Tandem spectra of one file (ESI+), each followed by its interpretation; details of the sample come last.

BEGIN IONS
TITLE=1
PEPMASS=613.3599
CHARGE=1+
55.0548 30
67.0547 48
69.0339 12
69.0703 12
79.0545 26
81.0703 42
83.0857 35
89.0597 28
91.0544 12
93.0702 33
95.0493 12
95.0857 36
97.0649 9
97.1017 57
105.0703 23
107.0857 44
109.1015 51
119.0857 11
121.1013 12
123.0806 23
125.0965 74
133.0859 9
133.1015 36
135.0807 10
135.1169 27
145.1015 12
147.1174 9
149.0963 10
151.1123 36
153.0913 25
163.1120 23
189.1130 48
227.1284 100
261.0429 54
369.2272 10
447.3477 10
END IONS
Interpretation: Small ions: 163.1120 C11H15O+, 151.1123 C10H15O+, 149.0963 C10H13O+, 147.1174 C11H15+, 145.1015 C11H13+, 135.1169 C10H15+, 135.0807 C9H11O+, 133.1015 C10H13+, 133.0859 C6H13O3+, 123.0806 C8H11O+, 119.0857 C9H11+, 109.1015 C8H13+, 107.0857 C8H11+, 105.0703 C8H9+, 97.1017 C7H13+, 97.0649 C6H9O+, 95.0857 C7H11+, 95.0493 C6H7O+, 93.0702 C7H9+, 91.0544 C7H7+, 89.0597 C4H9O2+, 83.0857 C6H11+, 81.0703 C6H9+, 79.0545 C6H7+, 69.0703 C5H9+, 69.0339 C4H5O+, 67.0547 C5H7+, 55.0548 C4H7+. Commonly read as 89.0597 (polyethylene glycol unit), though other structures fit. Formula candidates: C32H53O11+ 0.25. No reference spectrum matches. Retention 5.9 min.

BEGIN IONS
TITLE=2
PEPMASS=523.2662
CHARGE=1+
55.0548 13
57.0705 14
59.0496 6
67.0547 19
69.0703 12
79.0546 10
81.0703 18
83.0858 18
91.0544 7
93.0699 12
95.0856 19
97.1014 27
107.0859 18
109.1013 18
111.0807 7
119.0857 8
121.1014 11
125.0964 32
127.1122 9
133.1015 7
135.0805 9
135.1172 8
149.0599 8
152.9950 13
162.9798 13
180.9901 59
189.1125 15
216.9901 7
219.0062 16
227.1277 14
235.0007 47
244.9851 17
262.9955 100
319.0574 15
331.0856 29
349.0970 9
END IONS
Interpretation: Formula candidates: C24H44O10P+ 0.58; C29H40NaO7+ 0.30; C26H44KO8+ 0.10. Top candidate: [M+H]+ of C24H43O10P. If C24H44O10P+: main product ions: 262.9955 C8H8O8P+, 244.9851 C8H6O7P+, 235.0007 C7H8O7P+, 227.1277 C12H19O4+, 219.0062 C7H8O6P+, 216.9901 C7H6O6P+, 189.1125 C9H17O4+, 180.9901 C4H6O6P+, 162.9798 C4H4O5P+, 152.9950 C3H6O5P+, 149.0599 C9H9O2+, 135.1172 C10H15+, 135.0805 C9H11O+, 133.1015 C10H13+, 127.1122 C8H15O+, 119.0857 C9H11+, 111.0807 C7H11O+, 109.1013 C8H13+, 107.0859 C8H11+, 97.1014 C7H13+, 95.0856 C7H11+, 93.0699 C7H9+, 91.0544 C7H7+, 83.0858 C6H11+, 81.0703 C6H9+, 79.0546 C6H7+, 69.0703 C5H9+, 67.0547 C5H7+, 59.0496 C3H7O+, 57.0705 C4H9+, 55.0548 C4H7+. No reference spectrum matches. Retention 5.9 min.

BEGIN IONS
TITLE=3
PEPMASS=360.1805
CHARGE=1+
71.0859 3
81.0702 5 C6H9+
86.0604 7 C4H8NO+
95.0858 4 C7H11+
105.0338 24 C7H5O+
107.0856 4
149.0601 100 C9H9O2+
150.0634 16
END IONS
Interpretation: Ion formula probably C20H26NO5+. Retention 5.8 min.

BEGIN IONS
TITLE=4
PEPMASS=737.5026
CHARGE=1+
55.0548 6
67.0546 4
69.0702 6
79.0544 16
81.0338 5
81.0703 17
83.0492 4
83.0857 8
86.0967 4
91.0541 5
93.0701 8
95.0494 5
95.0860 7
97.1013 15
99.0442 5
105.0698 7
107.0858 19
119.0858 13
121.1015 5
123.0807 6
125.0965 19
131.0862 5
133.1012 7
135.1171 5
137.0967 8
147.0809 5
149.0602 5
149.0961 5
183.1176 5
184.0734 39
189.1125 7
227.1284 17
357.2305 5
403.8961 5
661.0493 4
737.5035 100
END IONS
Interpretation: Small ions: 149.0961 C10H13O+, 137.0967 C9H13O+, 135.1171 C10H15+, 133.1012 C10H13+, 131.0862 C10H11+, 123.0807 C8H11O+, 119.0858 C9H11+, 107.0858 C8H11+, 105.0698 C8H9+, 99.0442 C5H7O2+, 97.1013 C7H13+, 95.0860 C7H11+, 95.0494 C6H7O+, 93.0701 C7H9+, 91.0541 C7H7+, 86.0967 C5H12N+, 83.0857 C6H11+, 83.0492 C5H7O+, 81.0703 C6H9+, 81.0338 C5H5O+, 79.0544 C6H7+, 69.0702 C5H9+, 67.0546 C5H7+, 55.0548 C4H7+. Formula: undetermined. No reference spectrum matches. Retention 5.8 min.

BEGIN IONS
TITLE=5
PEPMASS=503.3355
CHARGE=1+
55.0548 6 C4H7+
67.0547 13 C5H7+
69.0704 10 C5H9+
71.0496 12 C4H7O+
71.0859 6 C5H11+
81.0702 17 C6H9+
83.0495 5 C5H7O+
83.0857 9 C6H11+
89.0600 15
93.0702 13 C7H9+
95.0494 11 C6H7O+
95.0856 26 C7H11+
105.0337 45 C7H5O+
105.0703 11 C8H9+
107.0857 19 C8H11+
109.0648 9 C7H9O+
109.1015 21 C8H13+
119.0859 14 C9H11+
121.0650 5 C8H9O+
121.1014 13
123.0807 15 C8H11O+
125.0965 12
127.1120 11 C8H15O+
133.0863 5
133.1015 14 C10H13+
135.0809 14 C9H11O+
145.1014 11 C11H13+
149.0601 100 C9H9O2+
149.0966 10 C10H13O+
150.0633 6
151.1120 5 C10H15O+
159.1165 6 C12H15+
161.0959 6 C11H13O+
173.1329 5 C13H17+
199.1482 5 C15H19+
447.3483 9 C28H47O4+
END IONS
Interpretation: Ion formula probably C30H47O6+. A better scan would help confirm this. Retention 5.8 min.

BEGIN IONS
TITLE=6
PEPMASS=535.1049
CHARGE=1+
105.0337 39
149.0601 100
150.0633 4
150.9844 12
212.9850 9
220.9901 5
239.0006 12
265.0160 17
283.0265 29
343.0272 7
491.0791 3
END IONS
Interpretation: Formula candidates: C28H23O9S+ 0.16. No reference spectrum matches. Retention 5.8 min.

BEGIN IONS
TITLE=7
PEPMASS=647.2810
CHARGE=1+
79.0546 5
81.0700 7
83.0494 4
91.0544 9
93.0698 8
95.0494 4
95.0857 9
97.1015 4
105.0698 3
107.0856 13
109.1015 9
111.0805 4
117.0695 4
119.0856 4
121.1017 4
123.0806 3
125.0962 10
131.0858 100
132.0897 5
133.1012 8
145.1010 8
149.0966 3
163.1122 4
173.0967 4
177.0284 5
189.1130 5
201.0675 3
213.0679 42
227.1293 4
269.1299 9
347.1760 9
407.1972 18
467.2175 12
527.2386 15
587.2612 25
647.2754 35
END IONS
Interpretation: Losses from the precursor: C2H4O2 to 587.2612, C6H12O6 to 467.2175. Small ions: 145.1010 C11H13+, 133.1012 C10H13+, 131.0858 C10H11+, 109.1015 C8H13+, 107.0856 C8H11+, 95.0857 C7H11+, 93.0698 C7H9+, 91.0544 C7H7+, 81.0700 C6H9+. Formula: undetermined. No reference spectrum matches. Retention 5.8 min.

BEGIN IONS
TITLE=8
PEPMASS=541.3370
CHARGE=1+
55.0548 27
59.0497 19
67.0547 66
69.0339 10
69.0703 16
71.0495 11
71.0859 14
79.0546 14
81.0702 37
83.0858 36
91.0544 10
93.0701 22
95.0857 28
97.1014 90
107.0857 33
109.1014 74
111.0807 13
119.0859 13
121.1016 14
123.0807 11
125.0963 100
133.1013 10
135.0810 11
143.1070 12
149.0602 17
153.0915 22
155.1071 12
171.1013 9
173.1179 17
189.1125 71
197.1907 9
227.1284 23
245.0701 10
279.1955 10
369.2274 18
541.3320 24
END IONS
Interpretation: Formula candidates: C29H49O9+ 0.82. If C29H49O9+: fragments: 369.2274 C20H33O6+, 279.1955 C17H27O3+, 227.1284 C12H19O4+, 197.1907 C13H25O+, 189.1125 C9H17O4+, 173.1179 C9H17O3+, 171.1013 C9H15O3+, 155.1071 C9H15O2+, 153.0915 C9H13O2+, 149.0602 C9H9O2+, 143.1070 C8H15O2+, 135.0810 C9H11O+, 133.1013 C10H13+, 123.0807 C8H11O+, 119.0859 C9H11+, 111.0807 C7H11O+, 109.1014 C8H13+, 107.0857 C8H11+, 97.1014 C7H13+, 95.0857 C7H11+, 93.0701 C7H9+, 91.0544 C7H7+, 83.0858 C6H11+, 81.0702 C6H9+, 79.0546 C6H7+, 71.0859 C5H11+, 71.0495 C4H7O+, 69.0703 C5H9+, 69.0339 C4H5O+, 67.0547 C5H7+, 59.0497 C3H7O+, 55.0548 C4H7+. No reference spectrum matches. Retention 5.8 min.

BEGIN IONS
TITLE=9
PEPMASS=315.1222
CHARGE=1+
60.0449 20
81.0702 5 C6H9+
105.0337 21 C7H5O+ benzoyl
149.0600 100 C9H9O2+ (piece *CCOC(=O)c1ccccc1)
150.0637 6
266.2494 10
END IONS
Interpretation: Likely Diethylene glycol dibenzoate, O=C(OCCOCCOC(=O)c1ccccc1)c1ccccc1 (C18H18O5, [M+H]+). Retention 5.8 min.
Ranked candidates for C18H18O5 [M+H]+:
Diethylene glycol dibenzoate, O=C(OCCOCCOC(=O)c1ccccc1)c1ccccc1 (0.80)
not listed (0.20)

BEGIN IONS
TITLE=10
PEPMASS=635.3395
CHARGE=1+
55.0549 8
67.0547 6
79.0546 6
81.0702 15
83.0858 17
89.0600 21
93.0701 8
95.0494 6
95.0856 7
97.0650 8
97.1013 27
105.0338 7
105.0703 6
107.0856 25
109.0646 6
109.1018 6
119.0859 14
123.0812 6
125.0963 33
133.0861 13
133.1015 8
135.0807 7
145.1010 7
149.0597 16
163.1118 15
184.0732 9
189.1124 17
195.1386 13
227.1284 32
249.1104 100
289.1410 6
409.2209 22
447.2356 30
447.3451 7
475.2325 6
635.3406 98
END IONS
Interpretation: Small ions: 163.1118 C11H15O+, 145.1010 C11H13+, 135.0807 C9H11O+, 133.1015 C10H13+, 133.0861 C6H13O3+, 123.0812 C8H11O+, 119.0859 C9H11+, 109.1018 C8H13+, 107.0856 C8H11+, 105.0703 C8H9+, 97.1013 C7H13+, 97.0650 C6H9O+, 95.0856 C7H11+, 95.0494 C6H7O+, 93.0701 C7H9+, 89.0600 C4H9O2+, 83.0858 C6H11+, 81.0702 C6H9+, 79.0546 C6H7+, 67.0547 C5H7+, 55.0549 C4H7+. Commonly read as 89.0600 (polyethylene glycol unit), though other structures fit. Formula candidates: C32H52NaO11+ 0.28. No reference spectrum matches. Retention 5.9 min.

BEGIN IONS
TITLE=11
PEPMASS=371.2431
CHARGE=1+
55.0548 16 C4H7+
57.0704 100 C4H9+
67.0546 19 C5H7+
69.0339 5 C4H5O+
69.0703 5 C5H9+
79.0545 6 C6H7+
81.0701 9 C6H9+
83.0858 21 C6H11+
93.0700 5 C7H9+
95.0856 3
97.1013 62 C7H13+
105.0336 7 C7H5O+
107.0857 17 C8H11+
109.1014 21 C8H13+
125.0963 70
126.0997 3
127.1119 42 C8H15O+
135.0806 8 C9H11O+
143.1069 4 C8H15O2+
149.0600 6 C9H9O2+
153.0912 6 C9H13O2+
171.1017 7 C9H15O3+
189.1124 43 C9H17O4+
197.0125 3
201.1484 4
227.0589 4
227.1281 14 C12H19O4+
245.0699 8
263.0801 3
301.0954 3
371.2419 31 C20H35O6+ (precursor)
END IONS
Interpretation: Ion formula probably C20H35O6+. Retention 5.8 min.

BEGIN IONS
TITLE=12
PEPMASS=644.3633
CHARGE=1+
55.0548 6 C4H7+
59.0497 24 C3H7O+
67.0546 10 C5H7+
71.0497 6 C4H7O+
79.0546 7 C6H7+
81.0702 21 C6H9+
83.0493 6 C5H7O+
83.0859 22 C6H11+
93.0700 17 C7H9+
95.0857 25 C7H11+
97.1014 17 C7H13+
99.0443 6 C5H7O2+
105.0337 63 C7H5O+
107.0857 22 C8H11+
109.0651 7 C7H9O+
109.1014 17 C8H13+
119.0857 12 C9H11+
121.1015 19
123.0806 14 C8H11O+
125.0962 22
133.1014 14 C10H13+
135.1172 13 C10H15+
139.0749 7 C8H11O2+
145.1017 12 C11H13+
149.0601 100 C9H9O2+
149.0966 7 C10H13O+
150.0636 5
151.1121 7 C10H15O+
153.0912 6 C9H13O2+
157.0865 6 C8H13O3+
163.1122 18 C11H15O+
189.1126 11 C9H17O4+
213.1125 18 C11H17O4+
227.1276 54 C12H19O4+
383.2082 7 C20H31O7+
447.3492 6 C28H47O4+
END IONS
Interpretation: Ion formula probably C32H54NO12+. Retention 5.8 min.

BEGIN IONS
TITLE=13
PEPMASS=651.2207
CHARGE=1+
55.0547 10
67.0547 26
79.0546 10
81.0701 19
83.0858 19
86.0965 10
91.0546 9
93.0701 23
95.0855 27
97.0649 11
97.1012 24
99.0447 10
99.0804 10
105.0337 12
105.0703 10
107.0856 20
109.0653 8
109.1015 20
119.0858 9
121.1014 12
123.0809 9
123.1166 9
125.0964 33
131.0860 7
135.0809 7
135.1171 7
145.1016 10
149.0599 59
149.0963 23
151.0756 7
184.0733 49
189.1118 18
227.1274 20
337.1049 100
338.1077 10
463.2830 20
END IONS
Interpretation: Small ions: 149.0963 C10H13O+, 145.1016 C11H13+, 135.1171 C10H15+, 135.0809 C9H11O+, 131.0860 C10H11+, 123.1166 C9H15+, 123.0809 C8H11O+, 119.0858 C9H11+, 109.1015 C8H13+, 109.0653 C7H9O+, 107.0856 C8H11+, 105.0703 C8H9+, 99.0804 C6H11O+, 99.0447 C5H7O2+, 97.1012 C7H13+, 97.0649 C6H9O+, 95.0855 C7H11+, 93.0701 C7H9+, 91.0546 C7H7+, 86.0965 C5H12N+, 83.0858 C6H11+, 81.0701 C6H9+, 79.0546 C6H7+, 67.0547 C5H7+, 55.0547 C4H7+. Formula: undetermined. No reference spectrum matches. Retention 5.8 min.

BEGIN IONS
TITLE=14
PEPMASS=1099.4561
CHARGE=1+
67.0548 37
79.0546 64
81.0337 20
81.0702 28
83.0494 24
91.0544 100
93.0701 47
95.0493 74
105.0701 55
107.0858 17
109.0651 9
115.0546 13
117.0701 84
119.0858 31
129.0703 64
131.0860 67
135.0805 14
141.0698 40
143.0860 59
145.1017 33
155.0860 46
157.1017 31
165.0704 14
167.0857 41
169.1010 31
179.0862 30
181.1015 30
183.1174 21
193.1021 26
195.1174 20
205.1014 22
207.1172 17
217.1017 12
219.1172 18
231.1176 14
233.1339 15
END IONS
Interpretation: Small ions: 169.1010 C13H13+, 157.1017 C12H13+, 155.0860 C12H11+, 145.1017 C11H13+, 143.0860 C11H11+, 141.0698 C11H9+, 135.0805 C9H11O+, 131.0860 C10H11+, 129.0703 C10H9+, 119.0858 C9H11+, 117.0701 C9H9+, 115.0546 C9H7+, 109.0651 C7H9O+, 107.0858 C8H11+, 105.0701 C8H9+, 95.0493 C6H7O+, 93.0701 C7H9+, 91.0544 C7H7+, 83.0494 C5H7O+, 81.0702 C6H9+, 81.0337 C5H5O+, 79.0546 C6H7+, 67.0548 C5H7+. Commonly read as 91.0544 (benzyl or tropylium), though other structures fit. Formula: undetermined. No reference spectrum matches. Retention 5.9 min.

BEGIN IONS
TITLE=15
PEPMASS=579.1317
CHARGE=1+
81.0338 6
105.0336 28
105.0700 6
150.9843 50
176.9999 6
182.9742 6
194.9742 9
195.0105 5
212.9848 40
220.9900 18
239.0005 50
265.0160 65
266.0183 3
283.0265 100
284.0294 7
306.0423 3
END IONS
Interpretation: Small ions: 105.0700 C8H9+, 81.0338 C5H5O+. Formula: undetermined. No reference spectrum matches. Retention 5.8 min.

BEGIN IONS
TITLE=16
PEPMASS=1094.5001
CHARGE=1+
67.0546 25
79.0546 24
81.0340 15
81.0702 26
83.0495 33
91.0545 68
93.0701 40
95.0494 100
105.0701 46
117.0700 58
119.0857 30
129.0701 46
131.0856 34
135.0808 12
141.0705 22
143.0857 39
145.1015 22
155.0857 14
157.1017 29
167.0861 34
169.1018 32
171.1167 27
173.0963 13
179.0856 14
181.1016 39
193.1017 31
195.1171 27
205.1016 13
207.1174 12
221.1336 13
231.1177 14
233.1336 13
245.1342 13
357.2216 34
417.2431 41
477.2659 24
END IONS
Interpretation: Small ions: 171.1167 C13H15+, 169.1018 C13H13+, 157.1017 C12H13+, 155.0857 C12H11+, 145.1015 C11H13+, 143.0857 C11H11+, 141.0705 C11H9+, 135.0808 C9H11O+, 131.0856 C10H11+, 129.0701 C10H9+, 119.0857 C9H11+, 117.0700 C9H9+, 105.0701 C8H9+, 95.0494 C6H7O+, 93.0701 C7H9+, 91.0545 C7H7+, 83.0495 C5H7O+, 81.0702 C6H9+, 81.0340 C5H5O+, 79.0546 C6H7+, 67.0546 C5H7+. Commonly read as 91.0545 (benzyl or tropylium), though other structures fit. Formula: undetermined. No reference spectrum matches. Retention 5.9 min.

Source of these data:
Instrument: Q Exactive
Run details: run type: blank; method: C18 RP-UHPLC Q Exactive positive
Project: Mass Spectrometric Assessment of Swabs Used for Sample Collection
